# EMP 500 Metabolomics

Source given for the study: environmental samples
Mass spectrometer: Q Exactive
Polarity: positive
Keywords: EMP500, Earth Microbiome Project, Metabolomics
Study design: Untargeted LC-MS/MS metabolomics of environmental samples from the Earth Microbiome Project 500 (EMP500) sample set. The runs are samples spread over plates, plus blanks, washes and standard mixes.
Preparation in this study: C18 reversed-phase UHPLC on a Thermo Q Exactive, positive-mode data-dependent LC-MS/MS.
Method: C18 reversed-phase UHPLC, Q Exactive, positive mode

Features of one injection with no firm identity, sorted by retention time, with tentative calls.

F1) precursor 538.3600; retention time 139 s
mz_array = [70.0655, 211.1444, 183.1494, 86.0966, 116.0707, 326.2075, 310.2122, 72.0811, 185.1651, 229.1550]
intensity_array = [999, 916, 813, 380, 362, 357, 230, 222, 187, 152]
ion = ["C4H8N+", "C11H19N2O2+", "C10H19N2O+", "C5H12N+", "C5H10NO2+", "C16H28N3O4+", "C16H28N3O3+", "C4H10N+", "C10H21N2O+", "C11H21N2O3+"]
Result: [M+H]+ of C27H47N5O6; a weak lead is CCC(C)C(NC(=O)C1CCCN1C(=O)C(CC(C)C)NC(=O)C(N)C(C)C)C(=O)N1CCCC1C(=O)O or something close to it. Likely class: Polypeptides. Estimated probability 0.51.

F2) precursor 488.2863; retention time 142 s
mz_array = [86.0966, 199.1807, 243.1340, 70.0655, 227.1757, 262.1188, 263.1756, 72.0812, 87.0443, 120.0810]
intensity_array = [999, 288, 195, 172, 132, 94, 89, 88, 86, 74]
ion = ["C5H12N+", "C11H23N2O+", "C11H19N2O4+", "C4H8N+", "C12H23N2O2+", "C13H16N3O3+", "C15H23N2O2+", "C4H10N+", "C4H7O2+", "C8H10N+"]
Result: Best ion formula, uncertain: C25H38N5O5+. Estimated probability 0.59.

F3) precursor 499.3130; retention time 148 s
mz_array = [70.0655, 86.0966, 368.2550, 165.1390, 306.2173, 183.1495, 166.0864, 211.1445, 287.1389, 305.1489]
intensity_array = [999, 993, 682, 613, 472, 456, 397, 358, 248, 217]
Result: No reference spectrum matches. No formula scored well. Fragments with one fitting formula: 165.1390 C10H17N2+, 86.0966 C5H12N+, 70.0655 C4H8N+.

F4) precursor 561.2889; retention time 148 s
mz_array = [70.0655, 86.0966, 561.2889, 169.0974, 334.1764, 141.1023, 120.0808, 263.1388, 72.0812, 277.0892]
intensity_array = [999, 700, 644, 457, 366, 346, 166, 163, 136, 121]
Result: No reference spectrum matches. No formula scored well. Fragments with one fitting formula: 120.0808 C8H10N+, 86.0966 C5H12N+, 72.0812 C4H10N+, 70.0655 C4H8N+.

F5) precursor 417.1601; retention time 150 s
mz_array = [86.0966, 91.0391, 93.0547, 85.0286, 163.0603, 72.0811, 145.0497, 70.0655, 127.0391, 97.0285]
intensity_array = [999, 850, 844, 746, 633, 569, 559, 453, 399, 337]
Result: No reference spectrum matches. No formula scored well. Neutral losses: C12H20O10 to 93.0547. Fragments with one fitting formula: 93.0547 C3H9O3+, 91.0391 C3H7O3+, 86.0966 C5H12N+, 85.0286 C4H5O2+, 72.0811 C4H10N+, 70.0655 C4H8N+.

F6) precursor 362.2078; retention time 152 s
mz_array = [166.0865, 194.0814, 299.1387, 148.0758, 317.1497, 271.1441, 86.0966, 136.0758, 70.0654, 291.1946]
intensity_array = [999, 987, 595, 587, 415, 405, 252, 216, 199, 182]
ion = ["C9H12NO2+", "C10H12NO3+", "C17H19N2O3+ (loss of C2H9NO)", "C9H10NO+", "C17H21N2O4+ (loss of C2H7N)", "C16H19N2O2+ (loss of C3H9NO2)", "C5H12N+", "C8H10NO+", "C4H8N+", ""]
Result: Best ion formula, uncertain: C19H28N3O4+. Another ion of the same compound would help confirm this. Estimated probability 0.77.

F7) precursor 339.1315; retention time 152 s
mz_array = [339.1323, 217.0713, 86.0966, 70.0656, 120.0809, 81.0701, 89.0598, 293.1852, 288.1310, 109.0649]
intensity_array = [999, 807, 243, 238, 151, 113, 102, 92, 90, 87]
ion = ["C17H20N2NaO4+ precursor", "C10H12NNaO3+•", "C5H12N+", "C4H8N+", "C8H10N+", "C6H9+", "", "", "", "C7H9O+"]
Result: Best ion formula, uncertain: C17H20N2NaO4+. Another ion of the same compound would help confirm this. Estimated probability 0.70.

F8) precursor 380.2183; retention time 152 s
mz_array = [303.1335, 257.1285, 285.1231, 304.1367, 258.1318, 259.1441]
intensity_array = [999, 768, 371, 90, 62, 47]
ion = ["C16H19N2O4+ (loss of C3H11NO)", "", "C16H17N2O3+ (loss of C3H13NO2)", "", "", "C15H19N2O2+"]
Result: Best ion formula, uncertain: C19H30N3O5+. Estimated probability 0.82.

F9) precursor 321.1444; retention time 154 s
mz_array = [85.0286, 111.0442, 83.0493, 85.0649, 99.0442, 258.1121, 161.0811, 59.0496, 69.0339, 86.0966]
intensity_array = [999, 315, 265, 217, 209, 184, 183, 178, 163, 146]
ion = ["C4H5O2+", "C6H7O2+", "C5H7O+", "C5H9O+", "C5H7O2+", "C15H16NO3+ (loss of CH5NO2)", "C7H13O4+", "C3H7O+", "C4H5O+", "C5H12N+"]
Result: Ion C16H21N2O5+, likely [M+H]+ of C16H20N2O5; structure open. Estimated probability 0.81.

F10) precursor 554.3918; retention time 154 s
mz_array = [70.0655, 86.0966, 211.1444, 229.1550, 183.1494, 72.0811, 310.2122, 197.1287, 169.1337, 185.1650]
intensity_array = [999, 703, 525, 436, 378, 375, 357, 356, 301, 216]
ion = ["C4H8N+", "C5H12N+", "C11H19N2O2+", "C11H21N2O3+", "C10H19N2O+", "C4H10N+", "C16H28N3O3+", "C10H17N2O2+", "C9H17N2O+", "C10H21N2O+"]
Result: Ion C28H52N5O6+, likely [M+H]+ of C28H51N5O6; structure open. This scan alone may not settle the call. Estimated probability 0.72.

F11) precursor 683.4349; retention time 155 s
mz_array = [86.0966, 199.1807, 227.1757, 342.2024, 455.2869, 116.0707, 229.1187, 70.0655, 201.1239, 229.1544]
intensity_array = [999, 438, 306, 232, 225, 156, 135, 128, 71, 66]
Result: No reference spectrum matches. No formula scored well. Fragments with one fitting formula: 116.0707 C5H10NO2+, 86.0966 C5H12N+, 70.0655 C4H8N+.

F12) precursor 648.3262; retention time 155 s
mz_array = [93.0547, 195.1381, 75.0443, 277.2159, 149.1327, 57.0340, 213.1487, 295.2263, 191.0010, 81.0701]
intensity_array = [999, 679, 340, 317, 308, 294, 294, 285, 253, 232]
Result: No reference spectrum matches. No formula scored well. Fragments with one fitting formula: 149.1327 C11H17+, 93.0547 C3H9O3+, 81.0701 C6H9+, 75.0443 C3H7O2+, 57.0340 C3H5O+.

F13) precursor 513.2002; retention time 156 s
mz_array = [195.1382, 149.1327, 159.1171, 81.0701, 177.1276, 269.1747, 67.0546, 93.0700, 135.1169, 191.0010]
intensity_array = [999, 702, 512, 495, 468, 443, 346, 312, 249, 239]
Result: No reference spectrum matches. No formula scored well. Fragments with one fitting formula: 159.1171 C12H15+, 149.1327 C11H17+, 135.1169 C10H15+, 93.0700 C7H9+, 81.0701 C6H9+, 67.0546 C5H7+.

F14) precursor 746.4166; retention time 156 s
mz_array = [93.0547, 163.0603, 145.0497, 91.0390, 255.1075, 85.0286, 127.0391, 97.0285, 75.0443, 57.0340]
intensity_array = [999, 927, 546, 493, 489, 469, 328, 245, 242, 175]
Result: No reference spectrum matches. No formula scored well. Fragments with one fitting formula: 93.0547 C3H9O3+, 91.0390 C3H7O3+, 85.0286 C4H5O2+, 75.0443 C3H7O2+, 57.0340 C3H5O+.

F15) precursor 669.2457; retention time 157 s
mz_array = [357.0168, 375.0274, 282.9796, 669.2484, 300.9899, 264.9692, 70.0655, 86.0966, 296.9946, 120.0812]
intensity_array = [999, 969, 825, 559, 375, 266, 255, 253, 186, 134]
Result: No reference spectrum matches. No formula scored well. Fragments with one fitting formula: 120.0812 C8H10N+, 86.0966 C5H12N+, 70.0655 C4H8N+.

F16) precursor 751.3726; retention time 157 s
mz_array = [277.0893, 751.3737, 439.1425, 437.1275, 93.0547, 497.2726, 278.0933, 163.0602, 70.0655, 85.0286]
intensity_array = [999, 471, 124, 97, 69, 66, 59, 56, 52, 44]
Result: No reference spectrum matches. No formula scored well. Fragments with one fitting formula: 93.0547 C3H9O3+, 70.0655 C4H8N+.

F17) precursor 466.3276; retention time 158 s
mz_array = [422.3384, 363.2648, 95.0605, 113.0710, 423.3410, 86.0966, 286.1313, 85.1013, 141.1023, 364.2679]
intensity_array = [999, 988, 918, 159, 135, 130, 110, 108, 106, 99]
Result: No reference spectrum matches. Ranked ion formulas (unconfirmed): C25H44N3O5+ (69% of fragment height). Neutral losses: CO2 to 422.3384. Fragments with one fitting formula: 113.0710 C5H9N2O+, 95.0605 C5H7N2+, 86.0966 C5H12N+, 85.1013 C6H13+.

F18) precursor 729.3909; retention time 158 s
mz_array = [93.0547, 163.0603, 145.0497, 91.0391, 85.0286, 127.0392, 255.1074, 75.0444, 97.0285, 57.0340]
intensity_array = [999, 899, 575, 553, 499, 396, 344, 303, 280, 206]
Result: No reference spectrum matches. No formula scored well. Fragments with one fitting formula: 93.0547 C3H9O3+, 91.0391 C3H7O3+, 85.0286 C4H5O2+, 75.0444 C3H7O2+, 57.0340 C3H5O+.

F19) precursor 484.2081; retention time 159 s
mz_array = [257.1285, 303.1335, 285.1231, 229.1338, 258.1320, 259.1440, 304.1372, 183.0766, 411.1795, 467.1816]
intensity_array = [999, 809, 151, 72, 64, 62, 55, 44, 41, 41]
ion = ["C15H17N2O2+", "C16H19N2O4+", "C16H17N2O3+", "C14H17N2O+", "", "C15H19N2O2+", "", "C8H11N2O3+", "C24H27O6+ (loss of CH3N3O)", "C25H27N2O7+ (loss of NH3)"]
Result: Best ion formula, uncertain: C25H30N3O7+. Estimated probability 0.80.

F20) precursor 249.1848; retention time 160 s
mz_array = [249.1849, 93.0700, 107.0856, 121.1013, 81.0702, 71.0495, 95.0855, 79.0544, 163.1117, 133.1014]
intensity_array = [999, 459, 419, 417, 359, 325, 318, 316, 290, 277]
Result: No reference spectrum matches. No formula scored well. Fragments with one fitting formula: 133.1014 C10H13+, 121.1013 C9H13+, 107.0856 C8H11+, 95.0855 C7H11+, 93.0700 C7H9+, 81.0702 C6H9+, 79.0544 C6H7+.

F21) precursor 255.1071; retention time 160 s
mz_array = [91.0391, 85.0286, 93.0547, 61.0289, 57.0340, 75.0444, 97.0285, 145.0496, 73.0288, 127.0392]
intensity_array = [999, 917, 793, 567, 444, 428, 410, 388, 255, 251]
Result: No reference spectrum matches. No formula scored well. Neutral losses: C6H10O5 to 93.0547, C6H12O6 to 75.0444. Fragments with one fitting formula: 93.0547 C3H9O3+, 91.0391 C3H7O3+, 85.0286 C4H5O2+, 75.0444 C3H7O2+, 73.0288 C3H5O2+, 61.0289 C2H5O2+, 57.0340 C3H5O+.

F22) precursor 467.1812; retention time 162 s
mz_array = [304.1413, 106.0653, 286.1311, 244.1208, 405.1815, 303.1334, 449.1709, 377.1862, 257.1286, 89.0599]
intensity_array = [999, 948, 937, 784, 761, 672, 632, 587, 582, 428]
ion = ["", "C7H8N+", "C16H18N2O3+•", "C14H16N2O2+•", "C24H25N2O4+ (loss of CH2O3)", "C16H19N2O4+", "C25H25N2O6+ (loss of H2O)", "C23H25N2O3+ (loss of C2H2O4)", "C15H17N2O2+", ""]
Result: Ion C25H27N2O7+, likely [M+H]+ of C25H26N2O7; structure open. Estimated probability 0.76.

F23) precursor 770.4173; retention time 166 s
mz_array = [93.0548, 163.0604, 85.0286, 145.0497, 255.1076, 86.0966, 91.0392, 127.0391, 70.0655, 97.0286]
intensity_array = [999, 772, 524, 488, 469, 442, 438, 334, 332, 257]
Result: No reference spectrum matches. No formula scored well. Fragments with one fitting formula: 93.0548 C3H9O3+, 91.0392 C3H7O3+, 86.0966 C5H12N+, 85.0286 C4H5O2+, 70.0655 C4H8N+.

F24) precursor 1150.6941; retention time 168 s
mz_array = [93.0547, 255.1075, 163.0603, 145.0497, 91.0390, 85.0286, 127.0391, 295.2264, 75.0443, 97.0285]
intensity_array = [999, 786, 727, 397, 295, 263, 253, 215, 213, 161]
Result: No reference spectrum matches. No formula scored well. Fragments with one fitting formula: 93.0547 C3H9O3+, 91.0390 C3H7O3+, 85.0286 C4H5O2+, 75.0443 C3H7O2+.

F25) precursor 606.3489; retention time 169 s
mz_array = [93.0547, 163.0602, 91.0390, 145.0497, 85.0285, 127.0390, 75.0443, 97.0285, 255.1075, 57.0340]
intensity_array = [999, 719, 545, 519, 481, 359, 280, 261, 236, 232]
ion = ["C3H9O3+", "C6H11O5+", "C3H7O3+", "C6H9O4+", "C4H5O2+", "C6H7O3+", "C3H7O2+", "C5H5O2+", "C9H19O8+", "C3H5O+"]
Result: Ion C29H52NO12+, likely [M+NH4]+ of C29H48O12; structure open. Estimated probability 0.77.

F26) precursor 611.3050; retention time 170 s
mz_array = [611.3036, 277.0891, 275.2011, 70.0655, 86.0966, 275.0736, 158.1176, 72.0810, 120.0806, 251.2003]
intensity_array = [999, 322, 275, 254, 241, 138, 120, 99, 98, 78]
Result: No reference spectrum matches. No formula scored well. Fragments with one fitting formula: 120.0806 C8H10N+, 86.0966 C5H12N+, 72.0810 C4H10N+, 70.0655 C4H8N+.

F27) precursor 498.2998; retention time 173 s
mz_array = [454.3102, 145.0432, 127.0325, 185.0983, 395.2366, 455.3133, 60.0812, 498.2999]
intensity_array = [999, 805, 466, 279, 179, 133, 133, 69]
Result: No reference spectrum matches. Ranked ion formulas (unconfirmed): C25H44N3O5S+ (89% of fragment height). Neutral losses: CO2 to 454.3102. Fragments with one fitting formula: 60.0812 C3H10N+.

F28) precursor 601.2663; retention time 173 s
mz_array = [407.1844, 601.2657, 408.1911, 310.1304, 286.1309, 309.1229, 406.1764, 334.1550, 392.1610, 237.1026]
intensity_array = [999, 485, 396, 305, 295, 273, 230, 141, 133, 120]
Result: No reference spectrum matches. No formula scored well.

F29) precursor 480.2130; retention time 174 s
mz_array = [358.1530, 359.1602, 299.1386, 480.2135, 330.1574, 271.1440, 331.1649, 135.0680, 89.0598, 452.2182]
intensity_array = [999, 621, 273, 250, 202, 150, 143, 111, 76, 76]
ion = ["C19H22N2O5+•", "C19H23N2O5+", "C17H19N2O3+", "C26H30N3O6+ precursor", "C18H22N2O4+•", "C16H19N2O2+", "C18H23N2O4+", "C8H9NO+•", "", "C25H30N3O5+ (loss of CO)"]
Result: Ion C26H30N3O6+, likely [M+H]+ of C26H29N3O6; structure open. Likely class: Tetrapyrroles and derivatives. Estimated probability 0.81.

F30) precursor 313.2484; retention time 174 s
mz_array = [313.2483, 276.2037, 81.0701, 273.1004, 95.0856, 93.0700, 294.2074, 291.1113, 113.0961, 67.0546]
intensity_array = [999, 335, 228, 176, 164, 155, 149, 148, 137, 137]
ion = ["C17H33N2O3+ precursor", "", "C6H9+", "", "C7H11+", "C7H9+", "", "", "C7H13O+", "C5H7+"]
Result: Best ion formula, uncertain: C17H33N2O3+. Another ion of the same compound would help confirm this. Estimated probability 0.74.

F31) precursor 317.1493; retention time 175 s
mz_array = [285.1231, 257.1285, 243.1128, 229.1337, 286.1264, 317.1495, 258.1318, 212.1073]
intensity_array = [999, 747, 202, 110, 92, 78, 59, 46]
ion = ["C16H17N2O3+ (loss of CH4O)", "C15H17N2O2+ (loss of C2H4O2)", "C14H15N2O2+ (loss of C3H6O2)", "C14H17N2O+ (loss of C3H4O3)", "", "C17H21N2O4+ precursor", "", "C14H14NO+"]
Result: Ion C17H21N2O4+, likely [M+H]+ of C17H20N2O4; structure open. Estimated probability 0.83.

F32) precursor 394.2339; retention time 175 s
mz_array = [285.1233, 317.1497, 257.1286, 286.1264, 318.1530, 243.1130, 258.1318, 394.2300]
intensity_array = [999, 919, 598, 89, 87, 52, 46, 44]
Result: Ion C20H32N3O5+, likely [M+NH4]+ of C20H28N2O5; structure open. Much of the strong signal is not assigned to this ion.

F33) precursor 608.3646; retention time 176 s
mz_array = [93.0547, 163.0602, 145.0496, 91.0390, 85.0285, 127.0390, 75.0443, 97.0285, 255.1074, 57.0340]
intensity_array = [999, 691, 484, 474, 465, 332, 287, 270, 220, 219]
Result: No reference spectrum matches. No formula scored well. Fragments with one fitting formula: 93.0547 C3H9O3+, 91.0390 C3H7O3+, 85.0285 C4H5O2+, 75.0443 C3H7O2+, 57.0340 C3H5O+.

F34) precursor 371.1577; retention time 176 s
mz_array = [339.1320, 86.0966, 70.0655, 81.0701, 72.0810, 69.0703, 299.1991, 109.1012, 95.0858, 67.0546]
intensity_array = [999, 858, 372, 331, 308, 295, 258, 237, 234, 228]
ion = ["C17H20N2NaO4+ (loss of CH4O)", "C5H12N+", "C4H8N+", "C6H9+", "C4H10N+", "C5H9+", "", "C8H13+", "C7H11+", "C5H7+"]
Result: Ion C18H24N2NaO5+, likely [M+Na]+ of C18H24N2O5; structure open. Another ion of the same compound would help confirm this. Estimated probability 0.87.
